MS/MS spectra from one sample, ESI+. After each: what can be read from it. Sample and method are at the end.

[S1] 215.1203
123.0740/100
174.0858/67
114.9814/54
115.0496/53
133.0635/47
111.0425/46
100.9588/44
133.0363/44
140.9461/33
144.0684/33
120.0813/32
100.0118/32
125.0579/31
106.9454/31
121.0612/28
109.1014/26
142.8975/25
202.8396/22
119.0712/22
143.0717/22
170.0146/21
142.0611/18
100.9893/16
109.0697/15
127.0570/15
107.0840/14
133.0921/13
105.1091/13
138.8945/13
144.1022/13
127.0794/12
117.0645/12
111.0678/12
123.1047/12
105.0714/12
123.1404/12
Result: Small ions: 120.0813 C8H10N+, 109.1014 C8H13+. Often a marker: 120.0813 (phenylalanine immonium); isomers are possible. No confident formula. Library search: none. tR 4.1 min.

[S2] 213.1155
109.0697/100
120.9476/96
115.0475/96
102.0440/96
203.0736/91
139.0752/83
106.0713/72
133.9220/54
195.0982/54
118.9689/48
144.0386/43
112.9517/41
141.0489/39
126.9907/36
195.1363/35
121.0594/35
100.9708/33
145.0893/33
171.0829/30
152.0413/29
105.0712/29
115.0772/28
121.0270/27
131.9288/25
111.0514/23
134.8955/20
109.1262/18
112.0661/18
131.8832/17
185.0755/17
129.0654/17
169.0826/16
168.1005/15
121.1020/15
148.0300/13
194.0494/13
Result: Small ions: 121.1020 C9H13+. No confident formula. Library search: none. tR 4.1 min.

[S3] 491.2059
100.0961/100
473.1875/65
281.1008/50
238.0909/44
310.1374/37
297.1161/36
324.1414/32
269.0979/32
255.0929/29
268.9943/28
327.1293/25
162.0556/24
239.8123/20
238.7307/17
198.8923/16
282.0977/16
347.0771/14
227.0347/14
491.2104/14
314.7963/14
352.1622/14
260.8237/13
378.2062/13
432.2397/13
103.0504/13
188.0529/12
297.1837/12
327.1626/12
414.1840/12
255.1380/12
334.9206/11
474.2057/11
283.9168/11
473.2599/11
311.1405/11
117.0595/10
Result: Small ions: 103.0504 C3H7N2O2+. No confident formula. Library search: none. tR 4.1 min.

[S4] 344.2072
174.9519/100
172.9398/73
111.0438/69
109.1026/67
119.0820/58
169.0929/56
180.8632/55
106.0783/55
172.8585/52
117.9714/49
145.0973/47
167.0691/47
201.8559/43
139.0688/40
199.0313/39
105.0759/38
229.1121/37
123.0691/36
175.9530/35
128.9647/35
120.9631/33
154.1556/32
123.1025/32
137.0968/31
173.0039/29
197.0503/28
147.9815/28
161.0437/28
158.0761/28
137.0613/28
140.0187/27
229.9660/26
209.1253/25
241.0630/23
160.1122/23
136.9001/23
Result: Small ions: 145.0973 C6H13N2O2+, 137.0968 C9H13O+. No confident formula. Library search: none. tR 4.2 min.

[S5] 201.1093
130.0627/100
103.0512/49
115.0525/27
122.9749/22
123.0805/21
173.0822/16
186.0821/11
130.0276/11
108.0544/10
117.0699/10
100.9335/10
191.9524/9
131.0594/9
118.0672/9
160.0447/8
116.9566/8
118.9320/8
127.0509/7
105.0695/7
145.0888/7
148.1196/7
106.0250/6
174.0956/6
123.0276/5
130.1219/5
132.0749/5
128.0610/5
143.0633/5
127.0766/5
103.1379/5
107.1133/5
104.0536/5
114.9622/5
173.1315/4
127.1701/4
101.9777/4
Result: No confident formula. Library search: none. tR 4.2 min.

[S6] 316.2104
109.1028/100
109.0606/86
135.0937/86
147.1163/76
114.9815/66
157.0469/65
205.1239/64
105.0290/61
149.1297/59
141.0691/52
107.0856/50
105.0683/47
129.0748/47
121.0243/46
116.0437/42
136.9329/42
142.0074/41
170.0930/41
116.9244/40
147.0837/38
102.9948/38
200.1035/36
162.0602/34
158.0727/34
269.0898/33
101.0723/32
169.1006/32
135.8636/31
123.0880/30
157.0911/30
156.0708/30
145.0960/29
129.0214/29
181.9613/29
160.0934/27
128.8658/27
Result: Small ions: 169.1006 C13H13+, 147.1163 C11H15+, 107.0856 C8H11+. No confident formula. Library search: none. tR 4.3 min.

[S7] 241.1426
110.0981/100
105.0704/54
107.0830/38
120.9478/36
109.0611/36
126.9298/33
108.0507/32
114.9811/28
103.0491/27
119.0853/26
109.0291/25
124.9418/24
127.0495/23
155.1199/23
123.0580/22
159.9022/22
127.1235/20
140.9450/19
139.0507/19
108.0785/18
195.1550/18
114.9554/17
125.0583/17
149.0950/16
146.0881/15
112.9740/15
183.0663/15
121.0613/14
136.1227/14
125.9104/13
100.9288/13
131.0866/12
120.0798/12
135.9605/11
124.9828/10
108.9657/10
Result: Small ions: 119.0853 C9H11+, 109.0291 C6H5O2+, 105.0704 C8H9+. No confident formula. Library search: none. tR 4.3 min.

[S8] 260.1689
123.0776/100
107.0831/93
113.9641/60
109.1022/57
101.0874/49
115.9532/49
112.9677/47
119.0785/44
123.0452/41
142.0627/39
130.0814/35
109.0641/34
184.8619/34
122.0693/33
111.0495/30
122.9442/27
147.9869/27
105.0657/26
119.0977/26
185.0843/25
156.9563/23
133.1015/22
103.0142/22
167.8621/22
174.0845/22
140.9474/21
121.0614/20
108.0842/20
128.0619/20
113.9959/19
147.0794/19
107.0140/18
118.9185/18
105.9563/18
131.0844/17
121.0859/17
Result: Small ions: 105.0657 C3H9N2O2+. No confident formula. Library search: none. tR 4.4 min.

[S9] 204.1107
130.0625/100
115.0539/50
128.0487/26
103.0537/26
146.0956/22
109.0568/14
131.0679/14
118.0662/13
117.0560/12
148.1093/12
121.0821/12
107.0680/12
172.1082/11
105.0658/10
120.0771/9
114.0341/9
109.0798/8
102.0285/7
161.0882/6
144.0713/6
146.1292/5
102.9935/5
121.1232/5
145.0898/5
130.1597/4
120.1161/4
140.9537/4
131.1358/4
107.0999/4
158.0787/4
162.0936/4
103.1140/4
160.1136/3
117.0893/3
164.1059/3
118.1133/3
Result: Best ion formula, uncertain: C9H15N3NaO+. tR 4.4 min.
Assigned peaks: 103.0537: C8H7+ loss of CH8N3NaO; 130.0625: C7H9NNa+ loss of C2H6N2O; 148.1093: C8H15NNa+ loss of CN2O

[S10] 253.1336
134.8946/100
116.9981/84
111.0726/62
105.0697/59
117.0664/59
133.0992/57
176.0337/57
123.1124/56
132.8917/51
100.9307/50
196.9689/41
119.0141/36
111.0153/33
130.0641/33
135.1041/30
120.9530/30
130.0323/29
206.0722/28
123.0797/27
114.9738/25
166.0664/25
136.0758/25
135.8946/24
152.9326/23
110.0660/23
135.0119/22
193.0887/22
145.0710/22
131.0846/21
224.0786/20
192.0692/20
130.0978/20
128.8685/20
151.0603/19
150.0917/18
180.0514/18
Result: Small ions: 105.0697 C8H9+. No confident formula. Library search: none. tR 4.5 min.

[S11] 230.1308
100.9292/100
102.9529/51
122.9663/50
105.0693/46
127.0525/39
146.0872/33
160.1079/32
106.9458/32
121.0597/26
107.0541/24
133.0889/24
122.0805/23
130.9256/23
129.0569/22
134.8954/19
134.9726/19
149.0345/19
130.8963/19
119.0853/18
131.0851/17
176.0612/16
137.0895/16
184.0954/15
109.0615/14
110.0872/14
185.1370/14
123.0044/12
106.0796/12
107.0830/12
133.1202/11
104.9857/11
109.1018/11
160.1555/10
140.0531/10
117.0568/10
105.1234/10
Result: Small ions: 109.1018 C8H13+. No confident formula. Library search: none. tR 4.6 min.

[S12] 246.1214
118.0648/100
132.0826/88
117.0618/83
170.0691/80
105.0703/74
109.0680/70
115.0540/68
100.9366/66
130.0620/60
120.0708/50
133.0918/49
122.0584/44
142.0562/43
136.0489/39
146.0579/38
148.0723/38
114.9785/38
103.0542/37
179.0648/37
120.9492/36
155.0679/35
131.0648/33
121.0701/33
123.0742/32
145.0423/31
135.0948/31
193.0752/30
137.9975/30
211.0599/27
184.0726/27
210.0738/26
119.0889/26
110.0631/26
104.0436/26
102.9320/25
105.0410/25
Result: Small ions: 118.0648 C8H8N+, 105.0703 C8H9+, 103.0542 C8H7+. No confident formula. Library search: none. tR 4.7 min.

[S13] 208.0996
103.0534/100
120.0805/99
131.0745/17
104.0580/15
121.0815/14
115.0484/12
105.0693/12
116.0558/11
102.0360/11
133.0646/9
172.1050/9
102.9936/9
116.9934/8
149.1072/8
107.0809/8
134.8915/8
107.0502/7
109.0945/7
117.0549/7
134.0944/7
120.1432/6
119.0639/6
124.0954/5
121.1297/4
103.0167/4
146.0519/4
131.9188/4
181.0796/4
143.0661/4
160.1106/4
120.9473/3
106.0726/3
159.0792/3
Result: Small ions: 117.0549 C5H9O3+. No confident formula. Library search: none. tR 4.7 min.

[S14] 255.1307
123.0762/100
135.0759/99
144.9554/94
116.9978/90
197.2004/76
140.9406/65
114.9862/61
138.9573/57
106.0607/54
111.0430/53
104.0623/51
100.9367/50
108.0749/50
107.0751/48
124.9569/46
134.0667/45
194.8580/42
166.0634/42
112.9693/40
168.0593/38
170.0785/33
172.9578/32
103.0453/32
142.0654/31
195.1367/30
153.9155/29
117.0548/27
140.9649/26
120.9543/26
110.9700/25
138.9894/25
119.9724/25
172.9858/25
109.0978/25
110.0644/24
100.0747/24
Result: Small ions: 117.0548 C5H9O3+. No confident formula. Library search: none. tR 4.8 min.

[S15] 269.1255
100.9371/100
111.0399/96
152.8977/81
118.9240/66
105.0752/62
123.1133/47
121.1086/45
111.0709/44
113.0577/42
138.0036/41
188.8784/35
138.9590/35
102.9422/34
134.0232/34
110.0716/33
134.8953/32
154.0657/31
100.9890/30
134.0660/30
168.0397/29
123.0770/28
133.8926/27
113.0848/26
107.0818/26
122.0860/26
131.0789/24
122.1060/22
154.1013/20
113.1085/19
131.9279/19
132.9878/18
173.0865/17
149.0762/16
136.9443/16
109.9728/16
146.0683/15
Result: Small ions: 168.0397 C6H6N3O3+, 107.0818 C3H11N2O2+. No confident formula. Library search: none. tR 4.8 min.

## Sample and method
Listed for the study as a whole: rat, mouse
Instrument: 6530 QTOF/MS
Preparation in this study: Plasma samples from orally dosed animals analysed by LC-MS/MS on an Agilent 6530 QTOF.
Material: plasma
Data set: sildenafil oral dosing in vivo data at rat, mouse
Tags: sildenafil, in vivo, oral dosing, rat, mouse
